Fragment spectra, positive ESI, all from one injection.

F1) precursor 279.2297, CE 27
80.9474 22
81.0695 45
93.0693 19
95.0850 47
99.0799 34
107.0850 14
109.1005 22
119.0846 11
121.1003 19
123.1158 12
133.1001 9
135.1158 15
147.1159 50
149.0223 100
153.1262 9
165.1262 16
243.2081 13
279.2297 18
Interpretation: Composition C18H31O2+; not identified further. Class: Fatty Acyls. (p = 1.00). Observed at 251 s.
Assigned peaks: m/z 81.0695 C6H9+ | m/z 93.0693 C7H9+ | m/z 95.0850 C7H11+ | m/z 99.0799 C6H11O+ | m/z 107.0850 C8H11+ | m/z 109.1005 C8H13+ | m/z 119.0846 C9H11+ | m/z 121.1003 C9H13+ | m/z 123.1158 C9H15+ | m/z 133.1001 C10H13+ | m/z 135.1158 C10H15+ | m/z 147.1159 C11H15+ | m/z 153.1262 C10H17O+ | m/z 165.1262 C11H17O+ | m/z 243.2081 C18H27+ | m/z 279.2297 C18H31O2+ (precursor)

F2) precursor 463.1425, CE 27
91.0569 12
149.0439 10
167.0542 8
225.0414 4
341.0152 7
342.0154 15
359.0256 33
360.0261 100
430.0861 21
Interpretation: Likely siloxane background ion. This scan alone may not settle the call. (p = 0.93). Observed at 252 s.

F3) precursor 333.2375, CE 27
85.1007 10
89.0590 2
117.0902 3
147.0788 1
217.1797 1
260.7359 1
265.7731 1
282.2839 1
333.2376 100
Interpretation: Best ion formula, uncertain: C19H34NaO3+. This ion alone may not settle the call. (p = 0.88). Observed at 252 s.
Assigned peaks: m/z 85.1007 C6H13+ | m/z 117.0902 C6H13O2+ | m/z 217.1797 C12H25O3+ | m/z 333.2376 C19H34NaO3+ (precursor)

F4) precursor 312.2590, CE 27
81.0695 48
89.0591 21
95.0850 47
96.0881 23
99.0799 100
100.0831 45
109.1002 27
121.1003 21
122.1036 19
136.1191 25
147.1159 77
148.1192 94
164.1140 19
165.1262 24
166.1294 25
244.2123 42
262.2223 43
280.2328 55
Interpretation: Best ion formula, uncertain: C19H35O3+. What was isolated is the M+1 isotope of that ion. Observed at 252 s.

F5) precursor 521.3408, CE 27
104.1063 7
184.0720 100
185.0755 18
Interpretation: A weak lead: LPC 18:2, C26H50NO7P, [M+H]+. What was isolated is the M+1 isotope of that ion. (p = 0.59). Observed at 252 s.

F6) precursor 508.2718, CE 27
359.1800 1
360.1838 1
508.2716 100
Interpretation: [M+Na]+ of C29H40O6; a weak lead is CCCc1ccc(C2OC(C(O)CO)C3OC(c4ccc(CCC)cc4)OC(CCC)C3O2)cc1 or something close to it. What was isolated is the M+1 isotope of that ion. (p = 0.58). Observed at 253 s.

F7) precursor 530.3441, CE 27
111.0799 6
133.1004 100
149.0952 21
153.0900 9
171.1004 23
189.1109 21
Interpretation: Ion C31H48NO6+, likely [M+NH4]+ of C31H44O6; structure open. Class: Benzene and substituted derivatives. (p = 0.89). Observed at 253 s.
Assigned peaks: m/z 111.0799 C7H11O+ | m/z 133.1004 C10H13+ | m/z 149.0952 C10H13O+ | m/z 153.0900 C9H13O2+ | m/z 171.1004 C9H15O3+ | m/z 189.1109 C9H17O4+

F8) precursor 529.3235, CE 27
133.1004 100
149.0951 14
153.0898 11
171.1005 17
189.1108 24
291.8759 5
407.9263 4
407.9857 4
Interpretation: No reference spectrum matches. Formula candidates: C24H49O12+ 0.27. Observed at 253 s.

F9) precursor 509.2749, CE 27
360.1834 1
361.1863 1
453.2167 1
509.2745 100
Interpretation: Best ion formula, uncertain: C29H43NaO4P+. This ion alone may not settle the call. (p = 0.55). Observed at 253 s.
Assigned peaks: m/z 361.1863 C19H31NaO3P+ | m/z 453.2167 C25H35NaO4P+ | m/z 509.2745 C29H43NaO4P+ (precursor)

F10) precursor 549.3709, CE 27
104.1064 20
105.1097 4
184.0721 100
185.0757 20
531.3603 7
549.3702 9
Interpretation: Best ion formula, uncertain: C28H55NO7P+. What was isolated is the M+1 isotope of that ion. (p = 0.51). Observed at 253 s.

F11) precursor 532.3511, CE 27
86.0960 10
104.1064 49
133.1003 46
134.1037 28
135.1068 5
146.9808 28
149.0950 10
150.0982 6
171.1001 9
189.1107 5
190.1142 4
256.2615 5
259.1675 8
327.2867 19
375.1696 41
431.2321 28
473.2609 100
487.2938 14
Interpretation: Best ion formula, uncertain: C31H48NO6+. What was isolated is the M+2 isotope of that ion. Observed at 253 s.

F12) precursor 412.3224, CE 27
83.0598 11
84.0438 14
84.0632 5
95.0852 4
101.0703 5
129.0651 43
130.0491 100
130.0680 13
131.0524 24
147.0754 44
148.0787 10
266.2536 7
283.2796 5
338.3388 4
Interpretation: Composition C27H42NO2+; not identified further. Possibly formed in the source. Much of the strong signal is not assigned to this ion. Observed at 253 s.

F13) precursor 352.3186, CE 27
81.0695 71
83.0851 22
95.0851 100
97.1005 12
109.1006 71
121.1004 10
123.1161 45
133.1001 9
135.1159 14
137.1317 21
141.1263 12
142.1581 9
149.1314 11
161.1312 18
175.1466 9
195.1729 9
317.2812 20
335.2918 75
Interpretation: A weak lead: FA 22:3, C22H38O2, [M+NH4]+. (p = 0.54). Observed at 254 s.
Assigned peaks: m/z 81.0695 C6H9+ | m/z 83.0851 C6H11+ | m/z 95.0851 C7H11+ | m/z 97.1005 C7H13+ | m/z 109.1006 C8H13+ | m/z 121.1004 C9H13+ | m/z 123.1161 C9H15+ | m/z 133.1001 C10H13+ | m/z 135.1159 C10H15+ | m/z 137.1317 C10H17+ | m/z 141.1263 C9H17O+ | m/z 149.1314 C11H17+ | m/z 161.1312 C12H17+ | m/z 175.1466 C13H19+ | m/z 195.1729 C13H23O+ | m/z 317.2812 C22H37O+ | m/z 335.2918 C22H39O2+

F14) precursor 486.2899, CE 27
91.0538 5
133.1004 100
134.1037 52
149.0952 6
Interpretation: [M+H]+ of C29H40O6; best candidate, uncertain: CCCc1ccc(C2OC(C(O)CO)C3OC(c4ccc(CCC)cc4)OC(CCC)C3O2)cc1. Class: Benzene and substituted derivatives. What was isolated is the M+1 isotope of that ion. (p = 0.66). Observed at 254 s.

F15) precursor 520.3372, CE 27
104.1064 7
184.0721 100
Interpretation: A weak lead: LPC 18:2, C26H50NO7P, [M+H]+. (p = 0.66). Observed at 255 s.
Assigned peaks: m/z 104.1064 C5H14NO+ | m/z 184.0721 C5H15NO4P+

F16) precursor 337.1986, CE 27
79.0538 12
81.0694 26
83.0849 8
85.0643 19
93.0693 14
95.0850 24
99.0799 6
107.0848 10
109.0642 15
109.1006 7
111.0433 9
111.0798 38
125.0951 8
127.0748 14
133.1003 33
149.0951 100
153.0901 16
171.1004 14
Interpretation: Best ion formula, uncertain: C19H29O5+. Possibly formed in the source. (p = 0.89). Observed at 255 s.
Assigned peaks: m/z 79.0538 C6H7+ | m/z 81.0694 C6H9+ | m/z 83.0849 C6H11+ | m/z 85.0643 C5H9O+ | m/z 93.0693 C7H9+ | m/z 95.0850 C7H11+ | m/z 99.0799 C6H11O+ | m/z 107.0848 C8H11+ | m/z 109.0642 C7H9O+ | m/z 109.1006 C8H13+ | m/z 111.0433 C6H7O2+ | m/z 111.0798 C7H11O+ | m/z 125.0951 C8H13O+ | m/z 127.0748 C7H11O2+ | m/z 133.1003 C10H13+ | m/z 149.0951 C10H13O+ | m/z 153.0901 C9H13O2+ | m/z 171.1004 C9H15O3+

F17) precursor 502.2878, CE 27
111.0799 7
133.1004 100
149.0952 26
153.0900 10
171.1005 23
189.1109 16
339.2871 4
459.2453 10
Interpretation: Ion C23H46NNaO7P+, likely [M+Na]+ of C23H46NO7P; structure open. Class: Glycerophospholipids. This scan alone may not settle the call. (p = 0.92) The spectrum may be mixed. Observed at 255 s.
Assigned peaks: m/z 111.0799 C7H11O+ | m/z 133.1004 C10H13+ | m/z 149.0952 C10H13O+ | m/z 153.0900 C9H13O2+ | m/z 171.1005 C9H15O3+ | m/z 189.1109 C9H17O4+ | m/z 459.2453 C21H41NaO7P+

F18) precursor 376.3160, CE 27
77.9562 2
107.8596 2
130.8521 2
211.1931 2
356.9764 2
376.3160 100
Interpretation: Composition C22H43NNaO2+; not identified further. This ion alone may not settle the call. Observed at 255 s.

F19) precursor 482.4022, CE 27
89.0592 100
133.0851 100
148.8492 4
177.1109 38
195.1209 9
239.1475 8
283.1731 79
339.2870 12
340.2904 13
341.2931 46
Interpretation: [M+NH4]+ of C25H52O7; a weak lead is CCCCCCCCCCCCCOCCOCCOCCOCCOCCOCCO or something close to it. (p = 0.51). Observed at 255 s.
Assigned peaks: m/z 195.1209 C8H19O5+ | m/z 239.1475 C10H23O6+ | m/z 283.1731 C12H27O7+
Structure candidates for C25H52O7 [M+NH4]+, most likely first: CCCCCCCCCCCCCOCCOCCOCCOCCOCCOCCO, p=30% | CCCCCCCCCCCC(C)OCCOCCOCCOCCOCCOCCO (in silico), p=7% | other, p=63%

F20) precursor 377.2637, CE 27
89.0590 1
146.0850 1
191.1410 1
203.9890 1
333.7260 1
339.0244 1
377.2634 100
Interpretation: Composition C21H38NaO4+; not identified further. This ion alone may not settle the call. Observed at 256 s.

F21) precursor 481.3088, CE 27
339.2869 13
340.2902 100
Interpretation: Composition C23H47NO7P+; not identified further. Class: Glycerophospholipids. What was isolated is the M+1 isotope of that ion. (p = 0.92). Observed at 256 s.

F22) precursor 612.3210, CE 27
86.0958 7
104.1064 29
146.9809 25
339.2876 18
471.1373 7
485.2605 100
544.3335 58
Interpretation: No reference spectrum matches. No confident formula. Low-mass fragments fit 104.1064 C5H14NO+, 86.0958 C5H12N+. Often a marker: 104.1064 (choline); isomers are possible. Observed at 257 s.

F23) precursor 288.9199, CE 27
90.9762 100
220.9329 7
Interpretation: Likely inorganic or metal-containing ion. (p = 0.65). Observed at 257 s.

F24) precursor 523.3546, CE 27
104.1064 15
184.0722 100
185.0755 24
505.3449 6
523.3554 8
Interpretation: Composition C26H53NO7P+; not identified further. Class: Glycerophospholipids. What was isolated is the M+1 isotope of that ion. (p = 0.93). Observed at 258 s.

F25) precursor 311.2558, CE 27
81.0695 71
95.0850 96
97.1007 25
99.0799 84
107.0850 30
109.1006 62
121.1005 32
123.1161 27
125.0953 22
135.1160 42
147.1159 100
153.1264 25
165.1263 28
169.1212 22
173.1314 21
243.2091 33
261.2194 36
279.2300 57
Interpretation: A weak lead: FA 18:2;O methyl ester, C19H34O3, [M+H]+. (p = 0.52). Observed at 258 s.
Assigned peaks: m/z 81.0695 C6H9+ | m/z 95.0850 C7H11+ | m/z 97.1007 C7H13+ | m/z 99.0799 C6H11O+ | m/z 107.0850 C8H11+ | m/z 109.1006 C8H13+ | m/z 121.1005 C9H13+ | m/z 123.1161 C9H15+ | m/z 125.0953 C8H13O+ | m/z 135.1160 C10H15+ | m/z 147.1159 C11H15+ | m/z 153.1264 C10H17O+ | m/z 165.1263 C11H17O+ | m/z 169.1212 C10H17O2+ | m/z 243.2091 C18H27+ | m/z 261.2194 C18H29O+ | m/z 279.2300 C18H31O2+

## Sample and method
Sample origin: Helicoverpa armigera
Instrument: Thermo Fusion Tribrid Orbitrap
Time: late response (48 h)
Treatment: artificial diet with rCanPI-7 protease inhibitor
Material: whole larvae
Method: positive mode
Medium: artificial diet
Run details: sample source: Late
Project: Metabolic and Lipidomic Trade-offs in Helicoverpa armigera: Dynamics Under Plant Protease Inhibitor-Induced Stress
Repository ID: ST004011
